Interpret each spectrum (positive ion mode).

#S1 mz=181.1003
181.100 (22, precursor), 164.074 (80, C6H14NO2S+ (loss of NH3)), 163.090 (5, C6H15N2OS+ (loss of H2O)), 146.063 (100, C6H12NOS+ (loss of H2O + NH3)), 145.079 (24, C6H13N2S+ (loss of 2 H2O)), 138.058 (6, C4H12NO2S+ (loss of C2H5N)), 120.048 (10, C4H10NOS+ (loss of C2H7NO)), 96.995 (9)
C6H17N2O2S+; most likely C6H16N2O2S as [M+H]+. No structure assigned. tR 34 s.

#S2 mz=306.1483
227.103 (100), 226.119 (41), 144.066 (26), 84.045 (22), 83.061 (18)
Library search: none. Ranked ion formulas (unconfirmed): C12H24N3O4S+ 0.84. Top candidate: [M+H]+ of C12H23N3O4S. If C12H24N3O4S+: fragment formulas: 227.103 C10H15N2O4+, 226.119 C10H16N3O3+, 144.066 C6H10NO3+, 84.045 C4H6NO+, 83.061 C4H7N2+. tR 36 s.

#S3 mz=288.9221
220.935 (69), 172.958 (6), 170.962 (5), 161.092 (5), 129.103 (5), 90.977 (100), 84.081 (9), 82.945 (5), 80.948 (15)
Likely inorganic or metal-containing ion. tR 38 s.

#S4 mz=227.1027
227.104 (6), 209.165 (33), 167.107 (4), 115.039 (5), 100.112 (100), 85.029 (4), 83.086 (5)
The ion is C10H15N2O4+. This ion alone may not settle the call. tR 38 s.

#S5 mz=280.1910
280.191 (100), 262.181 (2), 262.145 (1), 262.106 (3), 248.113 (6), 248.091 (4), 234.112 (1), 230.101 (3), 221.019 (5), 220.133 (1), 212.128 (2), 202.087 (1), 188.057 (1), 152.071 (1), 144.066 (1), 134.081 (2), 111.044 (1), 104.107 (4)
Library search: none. No confident formula. Neutral losses: H2O to 262.181, C5H8 to 212.128. Small ions: 152.071 C8H10NO2+, 144.066 C6H10NO3+, 134.081 C5H12NO3+, 111.044 C6H7O2+, 104.107 C5H14NO+. Commonly read as 104.107 (choline), though other structures fit. tR 44 s.

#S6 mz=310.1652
310.164 (100, precursor), 293.113 (8), 278.124 (18), 260.113 (6), 252.123 (6, C13H18NO4+ (loss of C3H6O)), 250.144 (10, C14H20NO3+ (loss of C2H4O2)), 208.134 (3, C12H18NO2+), 192.102 (6, C11H14NO2+), 191.106 (3, C12H15O2+), 165.091 (5, C10H13O2+), 164.092 (7, C6H14NO4+), 158.081 (5, C7H12NO3+), 149.096 (5, C10H13O+), 130.086 (4, C6H12NO2+), 116.071 (7, C5H10NO2+), 102.055 (3, C4H8NO2+), 99.044 (4, C5H7O2+), 88.039 (17, C3H6NO2+)
The ion is C16H24NO5+. tR 44 s.

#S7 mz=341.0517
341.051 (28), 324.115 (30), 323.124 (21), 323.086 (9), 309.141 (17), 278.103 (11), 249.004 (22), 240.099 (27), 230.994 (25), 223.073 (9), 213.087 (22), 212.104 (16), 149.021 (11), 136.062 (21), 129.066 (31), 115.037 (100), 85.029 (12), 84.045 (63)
Tentatively O=S(=O)(O)CC1OC(OCC(O)CO)C(O)C(O)C1O or a related isomer (C9H18O10S, [M+Na]+). tR 48 s.

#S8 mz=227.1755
227.176 (46, precursor), 209.165 (29, C12H21N2O+ (loss of H2O)), 178.079 (18), 160.069 (29), 146.053 (16), 128.043 (22), 113.000 (29), 100.112 (91, C6H14N+), 100.047 (17), 99.044 (14, C5H7O2+), 98.984 (18), 98.060 (100, C5H8NO+), 98.032 (14), 97.029 (29, C5H5O2+), 88.048 (20), 87.044 (24, C4H7O2+), 86.032 (16), 85.029 (34, C4H5O2+)
Tentative composition C12H23N2O2+. tR 54 s.

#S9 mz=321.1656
303.161 (22), 289.141 (100), 271.130 (66, C12H19N2O5+ (loss of CH6O2)), 253.119 (54, C12H17N2O4+ (loss of CH8O3)), 235.108 (52, C12H15N2O3+ (loss of CH10O4)), 212.092 (27, C10H14NO4+), 195.065 (20, C10H11O4+), 194.081 (67, C10H12NO3+), 193.098 (40, C10H13N2O2+), 180.066 (17), 176.071 (19, C10H10NO2+), 169.097 (17, C8H13N2O2+), 168.066 (24, C8H10NO3+), 152.071 (25, C8H10NO2+), 135.044 (22, C8H7O2+), 134.060 (75, C8H8NO+), 126.055 (23, C6H8NO2+), 110.060 (18, C6H8NO+)
C13H25N2O7+; most likely C13H24N2O7 as [M+H]+. No structure assigned. tR 61 s.

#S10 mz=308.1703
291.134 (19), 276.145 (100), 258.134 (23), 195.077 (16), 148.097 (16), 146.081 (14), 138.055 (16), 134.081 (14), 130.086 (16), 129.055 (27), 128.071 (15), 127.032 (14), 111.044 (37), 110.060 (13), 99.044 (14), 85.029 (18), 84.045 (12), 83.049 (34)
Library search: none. Ranked ion formulas (unconfirmed): C13H26NO7+ 0.72. If C13H26NO7+: fragments: 276.145 C12H22NO6+, 258.134 C12H20NO5+, 129.055 C6H9O3+, 111.044 C6H7O2+, 99.044 C5H7O2+, 85.029 C4H5O2+, 83.049 C5H7O+. Neutral losses: CH4O to 276.145. tR 75 s.

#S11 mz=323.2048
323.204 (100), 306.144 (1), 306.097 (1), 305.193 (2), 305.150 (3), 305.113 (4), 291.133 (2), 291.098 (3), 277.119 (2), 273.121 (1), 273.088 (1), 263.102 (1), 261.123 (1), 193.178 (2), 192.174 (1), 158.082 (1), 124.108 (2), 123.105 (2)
Tentative composition C18H28NO4+. What was isolated is the M+1 isotope of that ion. tR 133 s.

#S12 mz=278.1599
260.129 (23), 246.134 (80, C11H20NO5+ (loss of CH4O)), 228.123 (87, C11H18NO4+ (loss of CH6O2)), 228.087 (39), 214.107 (29, C10H16NO4+ (loss of C2H8O2)), 210.113 (38, C11H16NO3+ (loss of CH8O3)), 196.097 (57, C10H14NO3+ (loss of C2H10O3)), 184.097 (59, C9H14NO3+ (loss of C3H10O3)), 158.081 (100, C7H12NO3+), 142.087 (34, C7H12NO2+), 128.071 (95, C6H10NO2+), 126.055 (50, C6H8NO2+), 125.060 (76, C7H9O2+), 111.044 (36, C6H7O2+), 110.060 (52, C6H8NO+), 102.091 (49, C5H12NO+), 84.045 (36, C4H6NO+), 83.049 (29, C5H7O+)
C12H24NO6+; most likely C12H23NO6 as [M+H]+. No structure assigned. tR 134 s.

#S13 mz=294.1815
277.155 (21, C15H21N2O3+ (loss of NH3)), 277.119 (14), 276.163 (5), 276.133 (18), 262.129 (15), 260.128 (4), 244.118 (9), 231.113 (10, C13H15N2O2+ (loss of C2H9NO)), 182.081 (10, C9H12NO3+), 180.102 (49, C10H14NO2+), 166.086 (13, C9H12NO2+), 126.055 (8, C6H8NO2+), 120.081 (51, C8H10N+), 115.087 (100, C5H11N2O+), 111.044 (4, C6H7O2+), 88.076 (4, C4H10NO+), 84.045 (9, C4H6NO+), 83.061 (12, C4H7N2+)
Tentative composition C15H24N3O3+. The call may need more than this one scan. tR 137 s.

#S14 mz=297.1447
297.143 (100, precursor), 280.117 (22), 279.132 (35), 279.095 (13), 265.117 (14), 262.106 (10), 252.123 (8, C13H18NO4+ (loss of CH3NO)), 251.140 (8, C13H19N2O3+ (loss of CH2O2)), 237.124 (11, C12H17N2O3+ (loss of C2H4O2)), 234.113 (10, C13H16NO3+ (loss of CH5NO2)), 233.130 (13), 196.097 (16, C10H14NO3+), 190.123 (9, C12H16NO+), 179.070 (9, C10H11O3+), 136.076 (11, C8H10NO+), 124.076 (9, C7H10NO+), 110.060 (10, C6H8NO+), 103.039 (8, C4H7O3+)
The ion is C14H21N2O5+. tR 159 s.

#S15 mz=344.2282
327.202 (35, C14H31O8+ (loss of NH3)), 327.146 (4), 327.109 (12), 309.134 (7), 309.098 (14), 291.123 (7), 291.087 (6), 283.175 (4, C12H27O7+ (loss of C2H7NO)), 281.103 (8), 263.091 (8), 245.117 (4), 177.113 (15, C8H17O4+), 133.086 (72, C6H13O3+), 130.086 (9), 89.060 (100, C4H9O2+), 86.097 (10)
[M+NH4]+ of C14H30O8; probably heptaethylene glycol, OCCOCCOCCOCCOCCOCCOCCO or a near isomer. tR 166 s.
Structure candidates for C14H30O8 [M+NH4]+, most likely first: 0.15 heptaethylene glycol, OCCOCCOCCOCCOCCOCCOCCO | 0.85 other

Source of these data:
Source given for the study: Ocean Environmental Samples
Instrument: Q Exactive
Study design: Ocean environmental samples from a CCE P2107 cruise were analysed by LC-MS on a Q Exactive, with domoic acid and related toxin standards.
Sample metadata: setting: ocean, CCE P2107 cruise; method: Q Exactive
Project: 220420 CCEP2107JA EnvMetabOrbi
